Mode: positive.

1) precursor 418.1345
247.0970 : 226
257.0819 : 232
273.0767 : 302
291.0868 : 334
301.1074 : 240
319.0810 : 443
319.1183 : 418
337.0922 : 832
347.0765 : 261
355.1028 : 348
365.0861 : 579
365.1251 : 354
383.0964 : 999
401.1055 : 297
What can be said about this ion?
Tentative composition C17H24NO11+. Retention time: 62 s.

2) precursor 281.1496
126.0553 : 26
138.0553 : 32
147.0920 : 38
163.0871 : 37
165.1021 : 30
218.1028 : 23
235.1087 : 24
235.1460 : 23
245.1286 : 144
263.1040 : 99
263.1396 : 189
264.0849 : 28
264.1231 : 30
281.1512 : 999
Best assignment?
Composition C14H21N2O4+; not identified further. A better scan would help confirm this. Retention time: 42 s.
Peak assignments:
- 126.0553 = C6H8NO2+
- 138.0553 = C7H8NO2+
- 147.0920 = C9H11N2+
- 163.0871 = C9H11N2O+
- 165.1021 = C9H13N2O+
- 235.1087 = C12H15N2O3+ (C2H6O lost)
- 245.1286 = C14H17N2O2+ (2 H2O lost)
- 263.1396 = C14H19N2O3+ (H2O lost)
- 264.1231 = C14H18NO4+ (NH3 lost)
- 281.1512 = C14H21N2O4+ (precursor)

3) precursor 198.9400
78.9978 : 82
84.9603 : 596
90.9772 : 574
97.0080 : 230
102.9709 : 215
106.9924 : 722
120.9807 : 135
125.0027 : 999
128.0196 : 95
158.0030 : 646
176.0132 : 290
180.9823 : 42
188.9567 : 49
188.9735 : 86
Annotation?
Likely inorganic or metal-containing ion. A better scan would help confirm this. Retention time: 33 s.

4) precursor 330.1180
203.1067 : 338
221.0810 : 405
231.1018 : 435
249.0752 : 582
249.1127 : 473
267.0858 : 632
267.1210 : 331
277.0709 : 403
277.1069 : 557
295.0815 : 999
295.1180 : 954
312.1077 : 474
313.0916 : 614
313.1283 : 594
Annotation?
Composition C14H20NO8+; not identified further. Retention time: 154 s.

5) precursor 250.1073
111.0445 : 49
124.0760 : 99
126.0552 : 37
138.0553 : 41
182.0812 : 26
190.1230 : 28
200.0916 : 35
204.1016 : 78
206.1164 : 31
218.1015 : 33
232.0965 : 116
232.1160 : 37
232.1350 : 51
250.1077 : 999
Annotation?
Composition C13H16NO4+; not identified further. Retention time: 66 s.
Peak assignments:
- 111.0445 = C6H7O2+
- 124.0760 = C7H10NO+
- 126.0552 = C6H8NO2+
- 138.0553 = C7H8NO2+
- 182.0812 = C9H12NO3+ (C4H4O lost)
- 200.0916 = C9H14NO4+ (C4H2 lost)
- 250.1077 = C13H16NO4+ (precursor)

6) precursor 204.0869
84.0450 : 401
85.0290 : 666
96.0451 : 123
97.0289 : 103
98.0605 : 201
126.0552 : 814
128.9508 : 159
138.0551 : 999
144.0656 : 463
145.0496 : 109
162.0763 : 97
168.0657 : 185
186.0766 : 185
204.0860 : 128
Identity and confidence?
[M+H-H2O]+ of C8H15NO6; best candidate, uncertain: N-acetylglucosamine, CC(=O)NC1C(O)OC(CO)C(O)C1O. Class: Organooxygen compounds. Retention time: 46 s.
Candidates, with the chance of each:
- N-acetylglucosamine, CC(=O)NC1C(O)OC(CO)C(O)C1O as [M+H-H2O]+: 0.55
- N-Acetyl-glucopyranosylamine, CC(=O)NC1OC(CO)C(O)C(O)C1O as [M+H-H2O]+: 0.09
- CC1=NC2C(O1)OC(CO)C(O)C2O as [M+H]+: 0.03
- other: 0.33
Peak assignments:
- 84.0450 = C4H6NO+
- 85.0290 = C4H5O2+
- 96.0451 = C5H6NO+
- 97.0289 = C5H5O2+
- 98.0605 = C5H8NO+
- 126.0552 = C6H8NO2+ (C2H6O3 lost)
- 138.0551 = C7H8NO2+ (CH6O3 lost)
- 144.0656 = C6H10NO3+ (C2H4O2 lost)
- 145.0496 = C6H9O4+ (C2H5NO lost)
- 162.0763 = C6H12NO4+ (C2H2O lost)
- 168.0657 = C8H10NO3+ (2 H2O lost)
- 186.0766 = C8H12NO4+ (H2O lost)
- 204.0860 = C8H14NO5+ (precursor)

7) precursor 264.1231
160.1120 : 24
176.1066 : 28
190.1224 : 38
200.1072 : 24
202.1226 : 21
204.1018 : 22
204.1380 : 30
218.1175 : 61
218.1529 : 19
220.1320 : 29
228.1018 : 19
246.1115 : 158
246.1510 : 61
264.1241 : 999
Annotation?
Composition C14H18NO4+; not identified further. A better scan would help confirm this. Retention time: 39 s.

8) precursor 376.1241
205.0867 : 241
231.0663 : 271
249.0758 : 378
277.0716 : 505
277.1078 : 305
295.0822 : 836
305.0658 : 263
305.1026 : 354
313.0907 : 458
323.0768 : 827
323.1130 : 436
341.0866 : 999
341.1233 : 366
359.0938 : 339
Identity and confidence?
C15H22NO10+; most likely C15H18O10 as [M+NH4]+. No structure assigned. Retention time: 74 s.
Peak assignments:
- 205.0867 = C12H13O3+
- 231.0663 = C13H11O4+
- 249.0758 = C13H13O5+
- 277.0716 = C14H13O6+ (CH9NO4 lost)
- 295.0822 = C14H15O7+ (CH7NO3 lost)
- 305.0658 = C15H13O7+ (H9NO3 lost)
- 323.0768 = C15H15O8+ (2 H2O + NH3 lost)

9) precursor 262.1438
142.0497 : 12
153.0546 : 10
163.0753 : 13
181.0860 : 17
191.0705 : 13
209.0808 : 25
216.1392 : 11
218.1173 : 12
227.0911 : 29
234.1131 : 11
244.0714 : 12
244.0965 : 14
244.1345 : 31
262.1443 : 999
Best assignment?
Tentative composition C15H20NO3+. Retention time: 113 s.
Peak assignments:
- 142.0497 = C6H8NO3+
- 153.0546 = C8H9O3+
- 163.0753 = C10H11O2+ (C5H9NO lost)
- 181.0860 = C10H13O3+ (C5H7N lost)
- 191.0705 = C11H11O3+ (C4H9N lost)
- 216.1392 = C14H18NO+ (CH2O2 lost)
- 234.1131 = C13H16NO3+ (C2H4 lost)
- 244.1345 = C15H18NO2+ (H2O lost)
- 262.1443 = C15H20NO3+ (precursor)

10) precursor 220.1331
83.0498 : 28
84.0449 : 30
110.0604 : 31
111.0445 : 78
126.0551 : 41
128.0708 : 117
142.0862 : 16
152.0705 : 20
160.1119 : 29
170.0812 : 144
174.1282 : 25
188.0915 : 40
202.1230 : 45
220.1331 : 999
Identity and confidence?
C13H18NO2+; most likely C13H17NO2 as [M+H]+. No structure assigned. Retention time: 86 s.
Peak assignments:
- 83.0498 = C5H7O+
- 84.0449 = C4H6NO+
- 110.0604 = C6H8NO+
- 111.0445 = C6H7O2+
- 126.0551 = C6H8NO2+ (C7H10 lost)
- 128.0708 = C6H10NO2+ (C7H8 lost)
- 142.0862 = C7H12NO2+ (C6H6 lost)
- 152.0705 = C8H10NO2+ (C5H8 lost)
- 160.1119 = C11H14N+ (C2H4O2 lost)
- 174.1282 = C12H16N+ (CH2O2 lost)
- 202.1230 = C13H16NO+ (H2O lost)
- 220.1331 = C13H18NO2+ (precursor)

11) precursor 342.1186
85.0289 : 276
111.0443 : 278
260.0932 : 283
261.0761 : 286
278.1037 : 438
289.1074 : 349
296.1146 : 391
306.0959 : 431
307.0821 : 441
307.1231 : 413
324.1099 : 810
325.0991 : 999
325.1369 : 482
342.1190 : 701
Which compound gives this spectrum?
C15H20NO8+; most likely C15H19NO8 as [M+H]+. No structure assigned. Retention time: 87 s.
Peak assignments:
- 85.0289 = C4H5O2+
- 111.0443 = C6H7O2+
- 260.0932 = C14H14NO4+ (CH6O4 lost)
- 261.0761 = C14H13O5+ (CH7NO3 lost)
- 278.1037 = C14H16NO5+ (CH2O2 + H2O lost)
- 296.1146 = C14H18NO6+ (CH2O2 lost)
- 307.0821 = C15H15O7+ (H2O + NH3 lost)
- 324.1099 = C15H18NO7+ (H2O lost)
- 342.1190 = C15H20NO8+ (precursor)

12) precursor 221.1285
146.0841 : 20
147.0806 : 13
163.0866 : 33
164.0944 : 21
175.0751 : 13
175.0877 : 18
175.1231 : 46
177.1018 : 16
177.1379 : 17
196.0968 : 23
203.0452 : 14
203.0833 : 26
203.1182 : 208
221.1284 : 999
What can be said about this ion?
C12H17N2O2+; most likely C12H16N2O2 as [M+H]+. No structure assigned. Retention time: 150 s.
Peak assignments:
- 147.0806 = C10H11O+ (C2H6N2O lost)
- 163.0866 = C9H11N2O+ (C3H6O lost)
- 175.0751 = C11H11O2+ (CH6N2 lost)
- 175.0877 = C10H11N2O+ (C2H6O lost)
- 175.1231 = C11H15N2+ (CH2O2 lost)
- 203.1182 = C12H15N2O+ (H2O lost)
- 221.1284 = C12H17N2O2+ (precursor)

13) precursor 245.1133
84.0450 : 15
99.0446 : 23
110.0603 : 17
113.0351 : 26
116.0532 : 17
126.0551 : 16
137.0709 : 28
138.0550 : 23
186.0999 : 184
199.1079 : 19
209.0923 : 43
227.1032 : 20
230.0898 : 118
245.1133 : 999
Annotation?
Likely Palythine, COC1=C(NCC(=O)O)CC(O)(CO)CC1=N (C10H16N2O5, [M+H]+). Class: Carboxylic acids and derivatives. Retention time: 50 s.
Candidates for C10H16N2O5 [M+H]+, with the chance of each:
- Palythine, COC1=C(NCC(=O)O)CC(O)(CO)CC1=N: 0.75
- other: 0.25
Peak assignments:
- 84.0450 = C4H6NO+
- 99.0446 = C5H7O2+
- 110.0603 = C6H8NO+
- 113.0351 = C4H5N2O2+
- 126.0551 = C6H8NO2+
- 137.0709 = C7H9N2O+
- 138.0550 = C7H8NO2+
- 199.1079 = C9H15N2O3+ (CH2O2 lost)
- 209.0923 = C10H13N2O3+ (2 H2O lost)
- 227.1032 = C10H15N2O4+ (H2O lost)
- 230.0898 = C9H14N2O5+•
- 245.1133 = C10H17N2O5+ (precursor)

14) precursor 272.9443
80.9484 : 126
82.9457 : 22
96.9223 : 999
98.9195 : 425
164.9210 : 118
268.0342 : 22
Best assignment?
Likely inorganic or metal-containing ion. Retention time: 35 s.

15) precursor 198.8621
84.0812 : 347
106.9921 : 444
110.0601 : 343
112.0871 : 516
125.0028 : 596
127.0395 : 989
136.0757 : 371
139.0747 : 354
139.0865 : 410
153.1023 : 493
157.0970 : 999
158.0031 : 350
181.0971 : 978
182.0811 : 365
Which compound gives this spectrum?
Not annotated. Retention time: 37 s.

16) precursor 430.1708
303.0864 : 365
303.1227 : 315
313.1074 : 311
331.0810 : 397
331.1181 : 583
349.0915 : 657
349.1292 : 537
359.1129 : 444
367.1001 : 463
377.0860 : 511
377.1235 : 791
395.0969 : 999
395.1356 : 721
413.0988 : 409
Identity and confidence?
C19H28NO10+; most likely C19H24O10 as [M+NH4]+. No structure assigned. Retention time: 151 s.

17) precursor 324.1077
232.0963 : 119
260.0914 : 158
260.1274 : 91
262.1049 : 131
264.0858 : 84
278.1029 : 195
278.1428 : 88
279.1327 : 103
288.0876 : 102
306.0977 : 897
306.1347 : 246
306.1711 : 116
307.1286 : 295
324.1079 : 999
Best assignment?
Tentative composition C15H18NO7+. A better scan would help confirm this. Retention time: 166 s.

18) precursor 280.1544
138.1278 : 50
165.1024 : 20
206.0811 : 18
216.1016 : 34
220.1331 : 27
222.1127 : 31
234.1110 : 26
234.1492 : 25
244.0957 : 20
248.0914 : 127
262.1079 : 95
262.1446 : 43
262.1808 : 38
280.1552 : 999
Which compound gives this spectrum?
Tentative composition C15H22NO4+. A better scan would help confirm this. Retention time: 39 s.

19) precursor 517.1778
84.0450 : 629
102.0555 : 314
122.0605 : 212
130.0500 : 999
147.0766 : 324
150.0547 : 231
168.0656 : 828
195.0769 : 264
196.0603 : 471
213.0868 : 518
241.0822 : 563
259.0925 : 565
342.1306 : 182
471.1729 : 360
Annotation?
Tentative composition C20H29N4O12+. Class: Carboxylic acids and derivatives. Retention time: 55 s.
Peak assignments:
- 84.0450 = C4H6NO+
- 102.0555 = C4H8NO2+
- 122.0605 = C7H8NO+
- 130.0500 = C5H8NO3+
- 147.0766 = C5H11N2O3+
- 150.0547 = C8H8NO2+
- 168.0656 = C8H10NO3+
- 195.0769 = C9H11N2O3+
- 196.0603 = C9H10NO4+
- 213.0868 = C9H13N2O4+
- 241.0822 = C10H13N2O5+
- 259.0925 = C10H15N2O6+
- 342.1306 = C14H20N3O7+
- 471.1729 = C19H27N4O10+ (CH2O2 lost)

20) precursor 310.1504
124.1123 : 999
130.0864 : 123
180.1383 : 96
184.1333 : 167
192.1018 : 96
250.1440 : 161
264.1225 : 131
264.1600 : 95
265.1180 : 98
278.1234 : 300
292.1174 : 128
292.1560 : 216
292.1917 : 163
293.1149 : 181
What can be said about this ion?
Tentative composition C12H24NO8+. A better scan would help confirm this. Retention time: 38 s.
Peak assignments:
- 124.1123 = C8H14N+
- 130.0864 = C6H12NO2+
- 180.1383 = C11H18NO+
- 184.1333 = C10H18NO2+
- 192.1018 = C11H14NO2+

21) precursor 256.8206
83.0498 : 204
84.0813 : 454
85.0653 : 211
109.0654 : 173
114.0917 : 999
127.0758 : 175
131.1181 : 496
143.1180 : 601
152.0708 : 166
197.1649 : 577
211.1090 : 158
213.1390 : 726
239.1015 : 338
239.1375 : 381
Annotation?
Likely inorganic or metal-containing ion. A better scan would help confirm this. Retention time: 37 s.

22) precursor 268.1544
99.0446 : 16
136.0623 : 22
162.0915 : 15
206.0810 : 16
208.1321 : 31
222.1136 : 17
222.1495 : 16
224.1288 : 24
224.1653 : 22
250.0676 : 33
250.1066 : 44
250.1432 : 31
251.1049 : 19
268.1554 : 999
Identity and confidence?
C14H22NO4+; most likely C14H21NO4 as [M+H]+. No structure assigned. A better scan would help confirm this. Retention time: 56 s.
Peak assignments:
- 99.0446 = C5H7O2+
- 162.0915 = C10H12NO+
- 206.0810 = C11H12NO3+ (C3H10O lost)
- 222.1136 = C12H16NO3+ (C2H6O lost)
- 222.1495 = C13H20NO2+ (CH2O2 lost)
- 224.1288 = C12H18NO3+ (C2H4O lost)
- 224.1653 = C13H22NO2+ (CO2 lost)
- 268.1554 = C14H22NO4+ (precursor)

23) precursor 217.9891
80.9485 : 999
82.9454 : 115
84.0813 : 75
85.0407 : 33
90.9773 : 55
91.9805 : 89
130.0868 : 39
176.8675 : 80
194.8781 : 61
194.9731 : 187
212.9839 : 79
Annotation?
Likely inorganic or metal-containing ion. Retention time: 35 s.

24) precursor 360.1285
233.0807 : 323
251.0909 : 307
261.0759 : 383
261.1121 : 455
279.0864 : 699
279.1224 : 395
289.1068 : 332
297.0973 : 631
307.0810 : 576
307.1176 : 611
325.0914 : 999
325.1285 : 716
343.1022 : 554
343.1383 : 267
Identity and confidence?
C15H22NO9+; most likely C15H18O9 as [M+NH4]+. No structure assigned. Retention time: 166 s.

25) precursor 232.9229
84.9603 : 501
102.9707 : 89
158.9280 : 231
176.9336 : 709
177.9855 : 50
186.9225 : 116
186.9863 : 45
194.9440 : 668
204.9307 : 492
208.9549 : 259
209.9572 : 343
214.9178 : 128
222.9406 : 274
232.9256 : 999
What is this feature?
Likely inorganic or metal-containing ion. Retention time: 33 s.

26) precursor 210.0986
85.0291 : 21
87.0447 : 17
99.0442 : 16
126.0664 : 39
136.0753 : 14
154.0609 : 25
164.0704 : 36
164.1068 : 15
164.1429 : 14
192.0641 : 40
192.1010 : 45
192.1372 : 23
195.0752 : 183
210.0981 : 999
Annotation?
C8H12N5O2+; most likely C8H11N5O2 as [M+H]+. No structure assigned. Retention time: 108 s.
Candidates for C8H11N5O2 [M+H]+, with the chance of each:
- 8-Aminocaffeine, Cn1c(=O)c2c(nc(N)n2C)n(C)c1=O: 0.07
- 8-hydroxy-6-imino-1,3,9-trimethylpurin-2-one, Cn1c(=N)c2nc(O)n(C)c2n(C)c1=O: 0.05
- 2-amino-6-methoxy-7,9-dimethylpurin-8-one, COc1nc(N)nc2c1n(C)c(=O)n2C: 0.04
- other: 0.84
Peak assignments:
- 85.0291 = C4H5O2+
- 87.0447 = C4H7O2+
- 99.0442 = C5H7O2+
- 126.0664 = C5H8N3O+ (C3H4N2O lost)
- 154.0609 = C6H8N3O2+ (C2H4N2 lost)
- 164.0704 = C7H8N4O+•
- 192.0641 = C8H8N4O2+•
- 195.0752 = C7H9N5O2+•
- 210.0981 = C8H12N5O2+ (precursor)

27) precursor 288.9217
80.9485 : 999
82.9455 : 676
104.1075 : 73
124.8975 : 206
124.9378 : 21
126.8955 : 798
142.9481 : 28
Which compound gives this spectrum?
Likely inorganic or metal-containing ion. Retention time: 35 s.

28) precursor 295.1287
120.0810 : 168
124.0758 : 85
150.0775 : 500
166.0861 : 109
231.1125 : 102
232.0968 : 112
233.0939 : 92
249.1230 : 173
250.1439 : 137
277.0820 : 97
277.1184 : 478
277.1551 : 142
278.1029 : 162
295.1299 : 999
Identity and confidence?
Tentatively NC(=O)CCC(NC(Cc1ccccc1)C(=O)O)C(=O)O or a related isomer (C14H18N2O5, [M+H]+). Retention time: 168 s.
Candidates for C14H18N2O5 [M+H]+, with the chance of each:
- NC(=O)CCC(NC(Cc1ccccc1)C(=O)O)C(=O)O: 0.10
- Glutamylphenylalanine, NC(CCC(=O)NC(Cc1ccccc1)C(=O)O)C(=O)O: 0.03
- other: 0.87
Peak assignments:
- 120.0810 = C8H10N+
- 124.0758 = C7H10NO+
- 150.0775 = C5H12NO4+
- 166.0861 = C9H12NO2+
- 232.0968 = C13H14NO3+ (CH5NO2 lost)
- 233.0939 = C12H13N2O3+ (C2H6O2 lost)
- 277.1184 = C14H17N2O4+ (H2O lost)
- 278.1029 = C14H16NO5+ (NH3 lost)
- 295.1299 = C14H19N2O5+ (precursor)

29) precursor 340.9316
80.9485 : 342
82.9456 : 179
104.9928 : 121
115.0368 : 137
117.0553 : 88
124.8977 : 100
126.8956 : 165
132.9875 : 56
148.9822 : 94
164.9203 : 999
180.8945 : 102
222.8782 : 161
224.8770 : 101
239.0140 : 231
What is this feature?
Likely inorganic or metal-containing ion. Retention time: 36 s.

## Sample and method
Source given for the study: environmental samples
Mass spectrometer: Q Exactive
Preparation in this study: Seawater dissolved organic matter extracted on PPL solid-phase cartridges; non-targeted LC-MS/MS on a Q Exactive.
This injection: material: seawater dissolved organic matter, PPL extract; setting: California Current Ecosystem, summer 2019; extract: PPL solid-phase extraction
Study: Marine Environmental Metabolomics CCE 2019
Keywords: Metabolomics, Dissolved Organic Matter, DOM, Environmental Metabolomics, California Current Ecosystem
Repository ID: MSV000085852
